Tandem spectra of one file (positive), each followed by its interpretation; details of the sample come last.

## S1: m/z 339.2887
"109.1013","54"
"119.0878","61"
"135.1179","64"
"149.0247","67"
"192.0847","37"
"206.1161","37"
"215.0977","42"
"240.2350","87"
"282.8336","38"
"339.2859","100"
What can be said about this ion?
Unknown. Elutes at 711 s. Energy setting: 15.

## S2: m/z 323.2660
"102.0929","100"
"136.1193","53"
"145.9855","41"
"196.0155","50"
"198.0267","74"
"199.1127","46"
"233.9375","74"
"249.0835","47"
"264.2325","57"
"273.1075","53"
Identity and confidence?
Tentative composition C17H36N2NaO2+. Another ion of the same compound would help confirm this. Much of the strong signal is not assigned to this ion. Elutes at 690 s. Energy setting: 15.

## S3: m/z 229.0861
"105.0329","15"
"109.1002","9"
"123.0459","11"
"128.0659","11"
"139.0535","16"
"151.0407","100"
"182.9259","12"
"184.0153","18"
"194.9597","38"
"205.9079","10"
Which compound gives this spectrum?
Tentative composition C14H13O3+. Much of the strong signal is not assigned to this ion. Elutes at 740 s. Energy setting: 15.

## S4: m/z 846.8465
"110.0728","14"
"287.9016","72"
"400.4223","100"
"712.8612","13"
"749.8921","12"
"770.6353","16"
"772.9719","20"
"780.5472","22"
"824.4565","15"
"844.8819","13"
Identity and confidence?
Unassigned. The spectrum may be mixed. Elutes at 684 s. Energy setting: 15.

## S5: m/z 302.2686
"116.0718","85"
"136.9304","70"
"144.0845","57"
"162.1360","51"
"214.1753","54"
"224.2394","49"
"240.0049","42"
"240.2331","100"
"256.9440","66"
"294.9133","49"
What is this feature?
Tentative composition C17H36NO3+. Much of the strong signal is not assigned to this ion. Elutes at 706 s. Energy setting: 15.

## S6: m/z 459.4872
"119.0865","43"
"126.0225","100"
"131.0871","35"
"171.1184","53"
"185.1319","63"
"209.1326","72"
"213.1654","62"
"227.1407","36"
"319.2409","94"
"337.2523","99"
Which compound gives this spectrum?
Not annotated. Elutes at 703 s. Energy setting: 15.

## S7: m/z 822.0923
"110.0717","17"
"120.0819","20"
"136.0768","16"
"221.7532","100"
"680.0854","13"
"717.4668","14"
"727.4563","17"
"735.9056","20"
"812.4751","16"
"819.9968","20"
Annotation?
No confident match or formula. The spectrum may be mixed. Elutes at 685 s. Energy setting: 15.

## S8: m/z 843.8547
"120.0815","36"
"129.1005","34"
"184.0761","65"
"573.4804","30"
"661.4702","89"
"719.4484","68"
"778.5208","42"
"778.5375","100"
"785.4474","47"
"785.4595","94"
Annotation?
No confident match or formula. The spectrum may be mixed. Elutes at 712 s. Energy setting: 15.

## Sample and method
Mass spectrometer: Waters SYNAPT G2-S
